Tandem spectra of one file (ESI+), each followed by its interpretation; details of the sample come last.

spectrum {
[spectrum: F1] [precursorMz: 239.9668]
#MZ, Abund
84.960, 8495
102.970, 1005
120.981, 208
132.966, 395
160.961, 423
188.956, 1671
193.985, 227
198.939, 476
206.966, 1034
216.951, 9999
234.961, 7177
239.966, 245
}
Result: Likely inorganic or metal-containing ion. tR 0.6 min.

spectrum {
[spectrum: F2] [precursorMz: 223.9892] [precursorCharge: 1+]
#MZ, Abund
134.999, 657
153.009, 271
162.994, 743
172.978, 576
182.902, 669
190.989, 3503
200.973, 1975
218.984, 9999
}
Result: Likely metal adduct ion. tR 0.6 min.

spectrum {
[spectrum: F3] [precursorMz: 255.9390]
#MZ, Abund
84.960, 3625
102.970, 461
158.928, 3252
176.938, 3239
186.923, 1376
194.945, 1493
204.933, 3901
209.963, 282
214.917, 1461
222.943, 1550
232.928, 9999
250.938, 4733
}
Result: Likely inorganic or metal-containing ion. tR 0.6 min.

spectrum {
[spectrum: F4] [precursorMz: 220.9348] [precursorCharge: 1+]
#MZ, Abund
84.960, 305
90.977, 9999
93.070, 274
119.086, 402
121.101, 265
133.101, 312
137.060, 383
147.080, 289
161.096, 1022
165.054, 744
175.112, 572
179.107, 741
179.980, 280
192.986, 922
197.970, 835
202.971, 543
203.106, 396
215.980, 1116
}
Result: Likely inorganic or metal-containing ion. This scan alone may not settle the call. tR 0.5 min.

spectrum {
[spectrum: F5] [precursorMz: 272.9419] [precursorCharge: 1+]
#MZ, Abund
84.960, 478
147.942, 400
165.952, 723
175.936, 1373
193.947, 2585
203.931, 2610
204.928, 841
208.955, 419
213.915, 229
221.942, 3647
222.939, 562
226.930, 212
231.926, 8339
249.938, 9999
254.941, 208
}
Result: Likely inorganic or metal-containing ion. tR 0.6 min.

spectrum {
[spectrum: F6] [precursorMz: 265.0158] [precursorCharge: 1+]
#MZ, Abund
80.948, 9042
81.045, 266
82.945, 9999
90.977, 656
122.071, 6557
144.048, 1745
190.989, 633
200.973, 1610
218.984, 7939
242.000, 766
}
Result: Likely inorganic or metal-containing ion. tR 0.6 min.

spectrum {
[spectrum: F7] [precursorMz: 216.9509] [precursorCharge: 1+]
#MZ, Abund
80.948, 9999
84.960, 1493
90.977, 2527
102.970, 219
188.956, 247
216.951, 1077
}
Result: Likely inorganic or metal-containing ion. tR 0.6 min.

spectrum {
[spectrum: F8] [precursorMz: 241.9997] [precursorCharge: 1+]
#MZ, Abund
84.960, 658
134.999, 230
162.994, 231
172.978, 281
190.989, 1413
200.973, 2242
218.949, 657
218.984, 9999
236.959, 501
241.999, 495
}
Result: Likely inorganic or metal-containing ion. tR 0.6 min.

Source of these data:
Source given for the study: environmental samples
MS platform: Q Exactive
Preparation in this study: DOM solid-phase extracted on PPL cartridges, eluted with methanol; LC-MS on Q Exactive.
This injection: material: seawater dissolved organic matter (PPL extract); extract: PPL solid-phase extraction, methanol; setting: water depth 12 m
Data set: DOM - Patagonia Fjord
